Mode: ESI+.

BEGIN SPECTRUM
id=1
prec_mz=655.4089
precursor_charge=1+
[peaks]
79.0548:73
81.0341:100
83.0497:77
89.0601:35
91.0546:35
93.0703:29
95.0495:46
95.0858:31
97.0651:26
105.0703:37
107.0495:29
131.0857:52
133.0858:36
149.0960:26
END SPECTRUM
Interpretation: Low-mass fragments fit 131.0857 C10H11+, 107.0495 C7H7O+, 105.0703 C8H9+, 97.0651 C6H9O+, 95.0858 C7H11+, 95.0495 C6H7O+, 93.0703 C7H9+, 91.0546 C7H7+, 89.0601 C4H9O2+, 83.0497 C5H7O+, 81.0341 C5H5O+, 79.0548 C6H7+. Commonly read as 91.0546 (benzyl or tropylium), 89.0601 (polyethylene glycol unit), though other structures fit. No formula scored well. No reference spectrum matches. Eluted at 4.3 min.

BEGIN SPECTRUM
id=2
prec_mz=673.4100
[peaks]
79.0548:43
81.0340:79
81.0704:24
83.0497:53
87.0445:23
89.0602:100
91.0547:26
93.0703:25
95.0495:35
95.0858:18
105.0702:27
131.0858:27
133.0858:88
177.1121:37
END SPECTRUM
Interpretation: Low-mass fragments fit 131.0858 C10H11+, 105.0702 C8H9+, 95.0858 C7H11+, 95.0495 C6H7O+, 93.0703 C7H9+, 91.0547 C7H7+, 89.0602 C4H9O2+, 87.0445 C4H7O2+, 83.0497 C5H7O+, 81.0704 C6H9+, 81.0340 C5H5O+, 79.0548 C6H7+. Commonly read as 91.0547 (benzyl or tropylium), 89.0602 (polyethylene glycol unit), though other structures fit. No formula scored well. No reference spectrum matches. Eluted at 4.4 min.

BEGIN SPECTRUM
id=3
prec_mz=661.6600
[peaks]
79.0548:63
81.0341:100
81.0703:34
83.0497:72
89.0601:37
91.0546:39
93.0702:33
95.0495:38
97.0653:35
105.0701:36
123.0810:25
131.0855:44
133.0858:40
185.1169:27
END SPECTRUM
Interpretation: Low-mass fragments fit 131.0855 C10H11+, 123.0810 C8H11O+, 105.0701 C8H9+, 97.0653 C6H9O+, 95.0495 C6H7O+, 93.0702 C7H9+, 91.0546 C7H7+, 89.0601 C4H9O2+, 83.0497 C5H7O+, 81.0703 C6H9+, 81.0341 C5H5O+, 79.0548 C6H7+. Commonly read as 91.0546 (benzyl or tropylium), 89.0601 (polyethylene glycol unit), though other structures fit. No formula scored well. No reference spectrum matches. Eluted at 4.4 min.

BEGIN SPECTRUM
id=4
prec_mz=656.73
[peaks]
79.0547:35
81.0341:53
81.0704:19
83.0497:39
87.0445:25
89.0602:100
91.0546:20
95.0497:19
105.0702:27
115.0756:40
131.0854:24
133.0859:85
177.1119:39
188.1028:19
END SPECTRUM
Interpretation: Low-mass fragments fit 131.0854 C10H11+, 105.0702 C8H9+, 95.0497 C6H7O+, 91.0546 C7H7+, 89.0602 C4H9O2+, 87.0445 C4H7O2+, 83.0497 C5H7O+, 81.0704 C6H9+, 81.0341 C5H5O+, 79.0547 C6H7+. Commonly read as 91.0546 (benzyl or tropylium), 89.0602 (polyethylene glycol unit), though other structures fit. No formula scored well. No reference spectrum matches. Eluted at 4.4 min.

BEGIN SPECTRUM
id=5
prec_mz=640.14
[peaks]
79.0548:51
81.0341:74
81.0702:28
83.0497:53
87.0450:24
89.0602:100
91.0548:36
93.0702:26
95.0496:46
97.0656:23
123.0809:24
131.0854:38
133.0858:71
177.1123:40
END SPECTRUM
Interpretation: Low-mass fragments fit 131.0854 C10H11+, 123.0809 C8H11O+, 97.0656 C6H9O+, 95.0496 C6H7O+, 93.0702 C7H9+, 91.0548 C7H7+, 89.0602 C4H9O2+, 87.0450 C4H7O2+, 83.0497 C5H7O+, 81.0702 C6H9+, 81.0341 C5H5O+, 79.0548 C6H7+. Commonly read as 91.0548 (benzyl or tropylium), 89.0602 (polyethylene glycol unit), though other structures fit. No formula scored well. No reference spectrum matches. Eluted at 4.4 min.

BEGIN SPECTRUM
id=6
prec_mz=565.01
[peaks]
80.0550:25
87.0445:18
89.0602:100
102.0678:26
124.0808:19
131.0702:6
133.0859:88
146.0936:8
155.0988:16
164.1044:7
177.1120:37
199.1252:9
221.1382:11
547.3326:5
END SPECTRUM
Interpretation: Low-mass fragments fit 89.0602 C4H9O2+, 87.0445 C4H7O2+. Commonly read as 89.0602 (polyethylene glycol unit), though other structures fit. No formula scored well. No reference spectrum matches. Eluted at 4.3 min.

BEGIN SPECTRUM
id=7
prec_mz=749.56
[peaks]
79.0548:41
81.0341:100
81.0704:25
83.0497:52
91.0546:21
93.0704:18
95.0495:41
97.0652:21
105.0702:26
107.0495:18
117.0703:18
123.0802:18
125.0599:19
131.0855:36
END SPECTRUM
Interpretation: Low-mass fragments fit 131.0855 C10H11+, 117.0703 C9H9+, 107.0495 C7H7O+, 105.0702 C8H9+, 97.0652 C6H9O+, 95.0495 C6H7O+, 93.0704 C7H9+, 91.0546 C7H7+, 83.0497 C5H7O+, 81.0704 C6H9+, 81.0341 C5H5O+, 79.0548 C6H7+. Commonly read as 91.0546 (benzyl or tropylium), though other structures fit. No formula scored well. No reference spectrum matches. Eluted at 4.3 min.

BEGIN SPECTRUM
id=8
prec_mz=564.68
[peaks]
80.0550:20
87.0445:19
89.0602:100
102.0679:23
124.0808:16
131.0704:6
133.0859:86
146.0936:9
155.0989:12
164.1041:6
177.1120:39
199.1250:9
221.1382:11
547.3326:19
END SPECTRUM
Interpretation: Low-mass fragments fit 89.0602 C4H9O2+, 87.0445 C4H7O2+. Commonly read as 89.0602 (polyethylene glycol unit), though other structures fit. No formula scored well. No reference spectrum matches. Eluted at 4.3 min.

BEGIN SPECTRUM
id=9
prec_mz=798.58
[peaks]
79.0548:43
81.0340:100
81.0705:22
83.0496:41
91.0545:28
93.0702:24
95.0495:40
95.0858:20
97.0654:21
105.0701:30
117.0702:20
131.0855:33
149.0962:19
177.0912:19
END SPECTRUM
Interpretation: Low-mass fragments fit 131.0855 C10H11+, 117.0702 C9H9+, 105.0701 C8H9+, 97.0654 C6H9O+, 95.0858 C7H11+, 95.0495 C6H7O+, 93.0702 C7H9+, 91.0545 C7H7+, 83.0496 C5H7O+, 81.0705 C6H9+, 81.0340 C5H5O+, 79.0548 C6H7+. Commonly read as 91.0545 (benzyl or tropylium), though other structures fit. No formula scored well. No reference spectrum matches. Eluted at 4.4 min.

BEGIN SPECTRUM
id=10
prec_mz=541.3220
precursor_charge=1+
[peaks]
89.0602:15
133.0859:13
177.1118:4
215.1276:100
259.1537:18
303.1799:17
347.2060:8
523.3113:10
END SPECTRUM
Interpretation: Low-mass fragments fit 89.0602 C4H9O2+. Commonly read as 89.0602 (polyethylene glycol unit), though other structures fit. No formula scored well. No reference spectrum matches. Eluted at 4.4 min.

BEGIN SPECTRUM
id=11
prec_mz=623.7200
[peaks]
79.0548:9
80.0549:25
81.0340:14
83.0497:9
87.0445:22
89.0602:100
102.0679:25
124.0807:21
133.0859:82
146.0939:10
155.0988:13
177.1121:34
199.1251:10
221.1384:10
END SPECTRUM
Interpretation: Low-mass fragments fit 89.0602 C4H9O2+, 87.0445 C4H7O2+, 83.0497 C5H7O+, 81.0340 C5H5O+, 79.0548 C6H7+. Commonly read as 89.0602 (polyethylene glycol unit), though other structures fit. No formula scored well. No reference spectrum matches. Eluted at 4.4 min.

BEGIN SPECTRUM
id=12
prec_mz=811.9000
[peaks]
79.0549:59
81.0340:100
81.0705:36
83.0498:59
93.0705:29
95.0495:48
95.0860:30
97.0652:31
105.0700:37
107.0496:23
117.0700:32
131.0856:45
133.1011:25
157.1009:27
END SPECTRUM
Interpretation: Low-mass fragments fit 157.1009 C12H13+, 131.0856 C10H11+, 117.0700 C9H9+, 107.0496 C7H7O+, 105.0700 C8H9+, 97.0652 C6H9O+, 95.0860 C7H11+, 95.0495 C6H7O+, 93.0705 C7H9+, 83.0498 C5H7O+, 81.0705 C6H9+, 81.0340 C5H5O+, 79.0549 C6H7+. No formula scored well. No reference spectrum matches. Eluted at 4.4 min.

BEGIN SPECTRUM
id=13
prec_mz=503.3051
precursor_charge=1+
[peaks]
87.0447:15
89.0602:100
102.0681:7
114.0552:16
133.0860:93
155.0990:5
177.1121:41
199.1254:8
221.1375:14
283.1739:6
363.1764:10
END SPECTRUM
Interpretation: Low-mass fragments fit 114.0552 C5H8NO2+, 89.0602 C4H9O2+, 87.0447 C4H7O2+. Commonly read as 89.0602 (polyethylene glycol unit), though other structures fit. No formula scored well. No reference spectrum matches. Eluted at 4.4 min.

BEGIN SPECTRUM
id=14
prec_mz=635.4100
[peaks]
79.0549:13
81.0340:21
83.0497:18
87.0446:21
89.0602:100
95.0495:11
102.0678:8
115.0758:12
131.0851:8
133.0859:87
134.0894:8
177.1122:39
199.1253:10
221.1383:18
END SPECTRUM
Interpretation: Low-mass fragments fit 131.0851 C10H11+, 115.0758 C6H11O2+, 95.0495 C6H7O+, 89.0602 C4H9O2+, 87.0446 C4H7O2+, 83.0497 C5H7O+, 81.0340 C5H5O+, 79.0549 C6H7+. Commonly read as 89.0602 (polyethylene glycol unit), though other structures fit. No formula scored well. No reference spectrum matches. Eluted at 4.4 min.

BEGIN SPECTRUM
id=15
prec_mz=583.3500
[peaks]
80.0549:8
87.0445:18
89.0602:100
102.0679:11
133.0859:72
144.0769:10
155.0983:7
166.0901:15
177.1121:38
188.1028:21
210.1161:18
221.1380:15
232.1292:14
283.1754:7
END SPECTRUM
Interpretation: Low-mass fragments fit 89.0602 C4H9O2+, 87.0445 C4H7O2+. Commonly read as 89.0602 (polyethylene glycol unit), though other structures fit. No formula scored well. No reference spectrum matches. Eluted at 4.3 min.

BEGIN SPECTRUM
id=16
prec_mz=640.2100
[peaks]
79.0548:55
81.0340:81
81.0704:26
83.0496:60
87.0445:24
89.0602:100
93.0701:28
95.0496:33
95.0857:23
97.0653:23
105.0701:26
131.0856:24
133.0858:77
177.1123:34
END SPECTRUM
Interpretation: Low-mass fragments fit 131.0856 C10H11+, 105.0701 C8H9+, 97.0653 C6H9O+, 95.0857 C7H11+, 95.0496 C6H7O+, 93.0701 C7H9+, 89.0602 C4H9O2+, 87.0445 C4H7O2+, 83.0496 C5H7O+, 81.0704 C6H9+, 81.0340 C5H5O+, 79.0548 C6H7+. Commonly read as 89.0602 (polyethylene glycol unit), though other structures fit. No formula scored well. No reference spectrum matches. Eluted at 4.4 min.

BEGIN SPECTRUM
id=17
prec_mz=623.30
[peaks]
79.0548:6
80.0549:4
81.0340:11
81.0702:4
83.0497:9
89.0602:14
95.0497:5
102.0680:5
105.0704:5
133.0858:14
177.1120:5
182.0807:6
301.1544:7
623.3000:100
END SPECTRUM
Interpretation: Low-mass fragments fit 105.0704 C8H9+, 95.0497 C6H7O+, 89.0602 C4H9O2+, 83.0497 C5H7O+, 81.0702 C6H9+, 81.0340 C5H5O+, 79.0548 C6H7+. Commonly read as 89.0602 (polyethylene glycol unit), though other structures fit. No formula scored well. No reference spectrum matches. Eluted at 4.4 min.

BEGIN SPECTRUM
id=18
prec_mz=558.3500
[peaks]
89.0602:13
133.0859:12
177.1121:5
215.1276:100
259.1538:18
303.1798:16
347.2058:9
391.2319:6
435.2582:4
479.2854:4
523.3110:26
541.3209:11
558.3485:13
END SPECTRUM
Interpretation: Low-mass fragments fit 89.0602 C4H9O2+. No formula scored well. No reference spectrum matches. Eluted at 4.3 min.

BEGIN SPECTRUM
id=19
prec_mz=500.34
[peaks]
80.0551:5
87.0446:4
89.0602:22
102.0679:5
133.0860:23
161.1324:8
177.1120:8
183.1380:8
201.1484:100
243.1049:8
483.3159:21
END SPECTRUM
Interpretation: Low-mass fragments fit 161.1324 C12H17+, 89.0602 C4H9O2+. Commonly read as 89.0602 (polyethylene glycol unit), though other structures fit. No formula scored well. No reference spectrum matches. Eluted at 4.4 min.

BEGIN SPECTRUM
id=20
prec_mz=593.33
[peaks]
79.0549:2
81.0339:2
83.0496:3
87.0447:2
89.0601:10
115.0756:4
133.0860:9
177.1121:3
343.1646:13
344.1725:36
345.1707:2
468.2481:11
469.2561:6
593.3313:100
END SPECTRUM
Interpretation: Low-mass fragments fit 89.0601 C4H9O2+, 87.0447 C4H7O2+, 83.0496 C5H7O+, 81.0339 C5H5O+, 79.0549 C6H7+. Commonly read as 89.0601 (polyethylene glycol unit), though other structures fit. No formula scored well. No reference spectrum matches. Eluted at 4.3 min.

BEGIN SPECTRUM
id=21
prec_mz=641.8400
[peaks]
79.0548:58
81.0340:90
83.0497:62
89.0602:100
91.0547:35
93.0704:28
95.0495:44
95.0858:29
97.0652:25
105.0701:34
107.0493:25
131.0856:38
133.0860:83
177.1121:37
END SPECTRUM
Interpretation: Low-mass fragments fit 131.0856 C10H11+, 105.0701 C8H9+, 97.0652 C6H9O+, 95.0858 C7H11+, 95.0495 C6H7O+, 93.0704 C7H9+, 91.0547 C7H7+, 89.0602 C4H9O2+, 83.0497 C5H7O+, 81.0340 C5H5O+, 79.0548 C6H7+. Commonly read as 91.0547 (benzyl or tropylium), 89.0602 (polyethylene glycol unit), though other structures fit. No formula scored well. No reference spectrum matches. Eluted at 4.4 min.

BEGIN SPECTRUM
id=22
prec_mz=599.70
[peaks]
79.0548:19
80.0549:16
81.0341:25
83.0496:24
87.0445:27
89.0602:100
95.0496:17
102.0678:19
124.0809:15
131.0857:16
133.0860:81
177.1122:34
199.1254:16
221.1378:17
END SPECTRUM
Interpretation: Low-mass fragments fit 131.0857 C10H11+, 95.0496 C6H7O+, 89.0602 C4H9O2+, 87.0445 C4H7O2+, 83.0496 C5H7O+, 81.0341 C5H5O+, 79.0548 C6H7+. Commonly read as 89.0602 (polyethylene glycol unit), though other structures fit. No formula scored well. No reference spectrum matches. Eluted at 4.4 min.

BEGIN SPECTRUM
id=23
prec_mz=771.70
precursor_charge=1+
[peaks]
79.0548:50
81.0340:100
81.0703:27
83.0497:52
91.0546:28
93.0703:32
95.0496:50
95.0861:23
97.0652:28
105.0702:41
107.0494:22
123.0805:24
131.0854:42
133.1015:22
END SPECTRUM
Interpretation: Low-mass fragments fit 131.0854 C10H11+, 107.0494 C7H7O+, 105.0702 C8H9+, 97.0652 C6H9O+, 95.0861 C7H11+, 95.0496 C6H7O+, 93.0703 C7H9+, 91.0546 C7H7+, 83.0497 C5H7O+, 81.0703 C6H9+, 81.0340 C5H5O+, 79.0548 C6H7+. Commonly read as 91.0546 (benzyl or tropylium), though other structures fit. No formula scored well. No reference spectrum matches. Eluted at 4.4 min.

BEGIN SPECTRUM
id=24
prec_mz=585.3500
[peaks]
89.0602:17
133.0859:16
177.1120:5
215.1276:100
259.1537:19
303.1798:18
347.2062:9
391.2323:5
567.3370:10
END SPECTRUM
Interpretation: Low-mass fragments fit 89.0602 C4H9O2+. Commonly read as 89.0602 (polyethylene glycol unit), though other structures fit. No formula scored well. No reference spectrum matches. Eluted at 4.4 min.

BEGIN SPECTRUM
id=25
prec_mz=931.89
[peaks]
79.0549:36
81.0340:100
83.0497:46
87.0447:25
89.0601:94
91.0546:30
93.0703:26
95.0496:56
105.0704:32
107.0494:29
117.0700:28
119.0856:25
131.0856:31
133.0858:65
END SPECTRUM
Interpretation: Low-mass fragments fit 131.0856 C10H11+, 119.0856 C9H11+, 117.0700 C9H9+, 107.0494 C7H7O+, 105.0704 C8H9+, 95.0496 C6H7O+, 93.0703 C7H9+, 91.0546 C7H7+, 89.0601 C4H9O2+, 87.0447 C4H7O2+, 83.0497 C5H7O+, 81.0340 C5H5O+, 79.0549 C6H7+. Commonly read as 91.0546 (benzyl or tropylium), 89.0601 (polyethylene glycol unit), though other structures fit. No formula scored well. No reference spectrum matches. Eluted at 4.3 min.

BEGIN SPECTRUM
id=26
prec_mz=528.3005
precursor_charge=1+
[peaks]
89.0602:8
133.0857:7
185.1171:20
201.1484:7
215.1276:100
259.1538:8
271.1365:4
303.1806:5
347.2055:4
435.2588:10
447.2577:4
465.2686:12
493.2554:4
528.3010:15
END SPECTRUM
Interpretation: Low-mass fragments fit 89.0602 C4H9O2+. No formula scored well. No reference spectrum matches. Eluted at 4.4 min.

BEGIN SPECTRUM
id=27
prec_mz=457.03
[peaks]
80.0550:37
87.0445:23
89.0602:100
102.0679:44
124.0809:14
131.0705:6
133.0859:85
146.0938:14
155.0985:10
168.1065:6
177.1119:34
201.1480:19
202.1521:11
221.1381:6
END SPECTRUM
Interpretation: Low-mass fragments fit 89.0602 C4H9O2+, 87.0445 C4H7O2+. Commonly read as 89.0602 (polyethylene glycol unit), though other structures fit. No formula scored well. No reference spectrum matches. Eluted at 4.4 min.

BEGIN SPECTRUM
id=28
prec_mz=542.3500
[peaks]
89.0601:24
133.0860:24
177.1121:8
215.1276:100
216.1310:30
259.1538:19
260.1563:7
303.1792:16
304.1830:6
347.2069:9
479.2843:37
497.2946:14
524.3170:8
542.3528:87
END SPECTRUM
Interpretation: Low-mass fragments fit 89.0601 C4H9O2+. Commonly read as 89.0601 (polyethylene glycol unit), though other structures fit. No formula scored well. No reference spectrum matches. Eluted at 4.3 min.

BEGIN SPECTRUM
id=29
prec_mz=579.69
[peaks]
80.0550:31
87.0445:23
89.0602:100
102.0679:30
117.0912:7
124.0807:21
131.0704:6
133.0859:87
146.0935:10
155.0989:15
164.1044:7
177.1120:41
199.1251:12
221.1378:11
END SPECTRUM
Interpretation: Low-mass fragments fit 89.0602 C4H9O2+, 87.0445 C4H7O2+. Commonly read as 89.0602 (polyethylene glycol unit), though other structures fit. No formula scored well. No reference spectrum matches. Eluted at 4.3 min.

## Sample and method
Organism or sample type: Homo sapiens
MS platform: Q Exactive
Method: Q Exactive
Material: feces
Dataset: AMG SeedGrant
Tags: fecal, American gut, uk gut
